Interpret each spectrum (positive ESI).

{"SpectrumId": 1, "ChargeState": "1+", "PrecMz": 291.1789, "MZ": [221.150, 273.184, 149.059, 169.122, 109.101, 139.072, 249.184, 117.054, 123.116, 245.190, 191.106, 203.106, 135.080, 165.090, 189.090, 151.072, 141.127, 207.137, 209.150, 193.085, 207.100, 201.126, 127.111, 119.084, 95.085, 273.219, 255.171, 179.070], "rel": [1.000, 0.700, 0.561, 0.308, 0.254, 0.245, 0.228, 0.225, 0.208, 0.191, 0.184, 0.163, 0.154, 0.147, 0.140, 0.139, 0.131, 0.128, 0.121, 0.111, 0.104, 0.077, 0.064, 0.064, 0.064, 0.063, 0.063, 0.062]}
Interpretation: Low-mass fragments fit 169.122 C10H17O2+, 141.127 C9H17O+, 135.080 C9H11O+, 127.111 C8H15O+, 123.116 C9H15+, 117.054 C5H9O3+, 109.101 C8H13+, 95.085 C7H11+. Observed at 662 s.

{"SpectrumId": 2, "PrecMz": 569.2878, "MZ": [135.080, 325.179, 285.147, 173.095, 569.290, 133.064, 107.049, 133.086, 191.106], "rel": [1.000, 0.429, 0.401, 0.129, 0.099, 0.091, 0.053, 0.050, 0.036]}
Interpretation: Tentatively CC(C)(c1ccc(O)cc1)c1ccc(OCC(O)COc2ccc(C(C)(C)c3ccc(OCC4CO4)cc3)cc2)cc1 or a related isomer (C36H40O6, [M+H]+). Likely class: Benzene and substituted derivatives. (p = 0.51). Observed at 691 s.
Peak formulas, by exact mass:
  107.049 C7H7O+
  133.064 C9H9O+
  135.080 C9H11O+
  173.095 C12H13O+
  285.147 C18H21O3+
  325.179 C21H25O3+
  569.290 C36H41O6+ (precursor)
Chance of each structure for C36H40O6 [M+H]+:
  CC1(C)c2ccc(cc2)OCC(O)COc2ccc(cc2)C(C)(C)c2ccc(cc2)OCC(O)COc2ccc1cc2, p=30%
  CC(C)(c1ccc(O)cc1)c1ccc(OCC(O)COc2ccc(C(C)(C)c3ccc(OCC4CO4)cc3)cc2)cc1, p=25%
  something else, p=45%

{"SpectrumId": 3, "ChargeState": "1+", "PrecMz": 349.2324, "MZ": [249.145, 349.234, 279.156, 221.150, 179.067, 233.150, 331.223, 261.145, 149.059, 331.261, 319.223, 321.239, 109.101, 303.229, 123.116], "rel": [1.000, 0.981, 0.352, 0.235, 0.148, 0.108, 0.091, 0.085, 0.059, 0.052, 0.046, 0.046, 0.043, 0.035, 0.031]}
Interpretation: Formula candidates: C19H34NaO4+ (96% of fragment height). Observed at 689 s.

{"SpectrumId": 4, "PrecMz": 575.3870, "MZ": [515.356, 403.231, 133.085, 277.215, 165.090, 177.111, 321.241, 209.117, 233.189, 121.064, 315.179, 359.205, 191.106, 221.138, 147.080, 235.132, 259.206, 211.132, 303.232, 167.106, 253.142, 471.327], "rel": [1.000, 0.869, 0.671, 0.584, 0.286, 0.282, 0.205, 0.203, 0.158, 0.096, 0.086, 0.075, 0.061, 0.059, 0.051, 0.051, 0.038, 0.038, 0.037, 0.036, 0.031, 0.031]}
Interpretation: Low-mass fragments fit 133.085 C6H13O3+, 121.064 C8H9O+. Often a marker: 133.085 (polyethylene glycol unit); isomers are possible. Observed at 656 s.

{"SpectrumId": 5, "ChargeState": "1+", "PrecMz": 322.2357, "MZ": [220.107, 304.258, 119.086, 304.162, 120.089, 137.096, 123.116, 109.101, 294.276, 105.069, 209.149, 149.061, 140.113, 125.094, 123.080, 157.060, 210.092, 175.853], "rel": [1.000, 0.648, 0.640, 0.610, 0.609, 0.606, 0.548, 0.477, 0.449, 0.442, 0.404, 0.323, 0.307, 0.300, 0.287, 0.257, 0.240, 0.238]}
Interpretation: Low-mass fragments fit 137.096 C9H13O+, 123.116 C9H15+, 123.080 C8H11O+, 119.086 C9H11+, 109.101 C8H13+, 105.069 C8H9+. Observed at 714 s.

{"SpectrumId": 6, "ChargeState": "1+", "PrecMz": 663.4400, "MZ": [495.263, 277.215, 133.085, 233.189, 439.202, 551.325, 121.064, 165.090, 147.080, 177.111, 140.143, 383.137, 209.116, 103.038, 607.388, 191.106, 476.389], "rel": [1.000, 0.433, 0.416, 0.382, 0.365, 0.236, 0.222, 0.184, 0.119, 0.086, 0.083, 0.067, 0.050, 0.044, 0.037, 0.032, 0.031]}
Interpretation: Low-mass fragments fit 140.143 C9H18N+, 133.085 C6H13O3+, 121.064 C8H9O+. Often a marker: 133.085 (polyethylene glycol unit); isomers are possible. Observed at 718 s.

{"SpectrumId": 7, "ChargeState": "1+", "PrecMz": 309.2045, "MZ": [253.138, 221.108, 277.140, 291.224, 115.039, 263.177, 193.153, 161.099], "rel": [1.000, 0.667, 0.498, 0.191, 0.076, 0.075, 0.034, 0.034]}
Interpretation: Composition C18H29O4+; not identified further. A better scan would help confirm this. Some main peaks are unassigned, so the spectrum may be mixed. Observed at 664 s.

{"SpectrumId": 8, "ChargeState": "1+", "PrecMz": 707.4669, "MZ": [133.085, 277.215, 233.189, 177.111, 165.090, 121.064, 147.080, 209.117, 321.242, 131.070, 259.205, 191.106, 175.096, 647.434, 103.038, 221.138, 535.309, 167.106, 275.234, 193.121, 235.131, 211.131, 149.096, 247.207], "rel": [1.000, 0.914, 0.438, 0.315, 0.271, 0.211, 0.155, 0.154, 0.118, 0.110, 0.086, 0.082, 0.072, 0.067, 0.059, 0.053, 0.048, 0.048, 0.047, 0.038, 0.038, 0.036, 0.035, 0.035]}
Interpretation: Formula candidates: C40H67O10+ (91% of fragment height); C35H67N2O12+ (97% of fragment height). Low-mass fragments fit 133.085 C6H13O3+, 131.070 C6H11O3+, 121.064 C8H9O+, 103.038 C4H7O3+. Often a marker: 133.085 (polyethylene glycol unit); isomers are possible. Observed at 694 s.

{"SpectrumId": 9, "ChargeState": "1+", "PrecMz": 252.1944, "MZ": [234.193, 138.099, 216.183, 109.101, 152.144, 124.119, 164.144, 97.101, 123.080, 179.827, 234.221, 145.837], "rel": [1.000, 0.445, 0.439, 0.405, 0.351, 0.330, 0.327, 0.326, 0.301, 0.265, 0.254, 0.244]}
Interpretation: Best ion formula, uncertain: C15H26NO2+. Observed at 690 s.

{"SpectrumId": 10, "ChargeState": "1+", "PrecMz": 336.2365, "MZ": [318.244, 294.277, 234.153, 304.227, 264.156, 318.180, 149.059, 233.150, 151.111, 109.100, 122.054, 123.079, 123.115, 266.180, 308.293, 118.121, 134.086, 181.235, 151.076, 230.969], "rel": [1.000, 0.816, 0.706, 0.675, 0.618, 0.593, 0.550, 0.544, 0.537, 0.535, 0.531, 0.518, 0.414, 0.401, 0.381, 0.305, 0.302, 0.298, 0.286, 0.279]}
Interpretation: Best ion formula, uncertain: C16H34NO6+. The call may need more than this one scan. Observed at 660 s.

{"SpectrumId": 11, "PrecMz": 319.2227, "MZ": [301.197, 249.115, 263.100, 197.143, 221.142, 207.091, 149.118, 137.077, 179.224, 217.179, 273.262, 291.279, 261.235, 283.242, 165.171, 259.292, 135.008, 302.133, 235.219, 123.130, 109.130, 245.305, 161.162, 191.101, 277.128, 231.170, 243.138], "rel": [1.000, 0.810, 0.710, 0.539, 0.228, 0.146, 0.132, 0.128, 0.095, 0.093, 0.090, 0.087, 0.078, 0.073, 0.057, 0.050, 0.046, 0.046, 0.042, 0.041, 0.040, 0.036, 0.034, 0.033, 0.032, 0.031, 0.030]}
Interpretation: Best ion formula, uncertain: C18H32NaO3+. A better scan would help confirm this. Some main peaks are unassigned, so the spectrum may be mixed. Observed at 710 s.

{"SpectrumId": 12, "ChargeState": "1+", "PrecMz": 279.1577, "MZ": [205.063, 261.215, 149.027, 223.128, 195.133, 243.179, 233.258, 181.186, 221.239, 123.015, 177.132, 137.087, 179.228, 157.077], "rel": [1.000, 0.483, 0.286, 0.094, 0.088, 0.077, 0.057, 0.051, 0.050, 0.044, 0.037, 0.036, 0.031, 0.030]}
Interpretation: Composition C16H23O4+; not identified further. A better scan would help confirm this. Some main peaks are unassigned, so the spectrum may be mixed. Observed at 667 s.

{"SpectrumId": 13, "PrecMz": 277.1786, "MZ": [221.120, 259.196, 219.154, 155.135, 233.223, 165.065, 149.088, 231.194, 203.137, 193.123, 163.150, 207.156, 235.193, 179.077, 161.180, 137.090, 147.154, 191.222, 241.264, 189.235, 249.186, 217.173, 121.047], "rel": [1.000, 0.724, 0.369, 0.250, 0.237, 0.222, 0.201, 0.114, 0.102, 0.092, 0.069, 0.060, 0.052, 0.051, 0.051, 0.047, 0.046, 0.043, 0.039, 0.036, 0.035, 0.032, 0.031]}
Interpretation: Composition C17H25O3+; not identified further. A better scan would help confirm this. Some main peaks are unassigned, so the spectrum may be mixed. Observed at 701 s.

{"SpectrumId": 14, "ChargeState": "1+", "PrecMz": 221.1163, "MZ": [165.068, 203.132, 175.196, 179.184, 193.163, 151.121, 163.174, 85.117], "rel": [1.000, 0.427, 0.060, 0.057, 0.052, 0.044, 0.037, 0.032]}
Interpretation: Composition C13H17O3+; not identified further. Possibly formed in the source. Some main peaks are unassigned, so the spectrum may be mixed. Observed at 682 s.

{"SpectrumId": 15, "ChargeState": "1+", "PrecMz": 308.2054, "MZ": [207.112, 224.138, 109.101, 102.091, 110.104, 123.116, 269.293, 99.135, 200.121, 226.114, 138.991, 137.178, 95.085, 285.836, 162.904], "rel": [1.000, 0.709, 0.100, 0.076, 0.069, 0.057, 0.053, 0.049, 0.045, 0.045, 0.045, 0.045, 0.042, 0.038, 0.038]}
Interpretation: Low-mass fragments fit 109.101 C8H13+, 102.091 C5H12NO+. Observed at 664 s.

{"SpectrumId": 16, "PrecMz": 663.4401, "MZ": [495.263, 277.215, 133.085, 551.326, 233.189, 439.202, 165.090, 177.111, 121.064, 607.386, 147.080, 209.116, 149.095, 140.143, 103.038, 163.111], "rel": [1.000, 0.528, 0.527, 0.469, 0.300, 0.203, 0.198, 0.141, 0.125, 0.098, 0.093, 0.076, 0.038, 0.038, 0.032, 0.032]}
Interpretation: Low-mass fragments fit 133.085 C6H13O3+, 121.064 C8H9O+. Often a marker: 133.085 (polyethylene glycol unit); isomers are possible. Observed at 659 s.

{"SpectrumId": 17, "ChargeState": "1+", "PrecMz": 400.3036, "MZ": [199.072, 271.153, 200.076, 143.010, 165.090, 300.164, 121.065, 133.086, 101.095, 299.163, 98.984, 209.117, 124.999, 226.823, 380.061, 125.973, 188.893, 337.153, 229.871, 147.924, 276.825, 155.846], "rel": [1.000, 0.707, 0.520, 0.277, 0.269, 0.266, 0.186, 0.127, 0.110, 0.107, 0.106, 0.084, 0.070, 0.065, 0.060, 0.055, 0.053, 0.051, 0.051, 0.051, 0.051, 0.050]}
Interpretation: Composition C22H42NO5+; not identified further. Some main peaks are unassigned, so the spectrum may be mixed. Observed at 696 s.

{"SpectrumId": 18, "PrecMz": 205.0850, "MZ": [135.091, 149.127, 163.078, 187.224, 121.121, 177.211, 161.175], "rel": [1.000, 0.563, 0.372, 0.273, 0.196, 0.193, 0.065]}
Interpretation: Composition C12H13O3+; not identified further. A better scan would help confirm this. Some main peaks are unassigned, so the spectrum may be mixed. Observed at 694 s.

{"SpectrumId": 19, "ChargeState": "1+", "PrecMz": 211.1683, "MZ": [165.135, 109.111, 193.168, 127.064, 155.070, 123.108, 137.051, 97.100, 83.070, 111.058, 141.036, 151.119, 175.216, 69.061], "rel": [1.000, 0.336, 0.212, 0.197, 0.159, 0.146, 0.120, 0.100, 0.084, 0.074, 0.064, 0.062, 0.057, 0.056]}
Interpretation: Composition C13H23O2+; not identified further. A better scan would help confirm this. Some main peaks are unassigned, so the spectrum may be mixed. Observed at 663 s.

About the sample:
Source: Homo sapiens
Instrument: LTQ Orbitrap Velos
Study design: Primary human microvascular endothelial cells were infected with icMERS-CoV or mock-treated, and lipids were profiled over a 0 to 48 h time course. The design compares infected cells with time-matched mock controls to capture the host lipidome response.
Sample metadata: material: primary human microvascular endothelial cells; extract: MPLEx chloroform phase (lipids); method: lipidomics, positive mode, HSS T3 column, LTQ Orbitrap Velos; time: 24 h; treatment: icMERS-CoV infection
Dataset: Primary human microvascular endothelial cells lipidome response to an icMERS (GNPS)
Tags: omics, lipidomics, MERS-CoV
Repository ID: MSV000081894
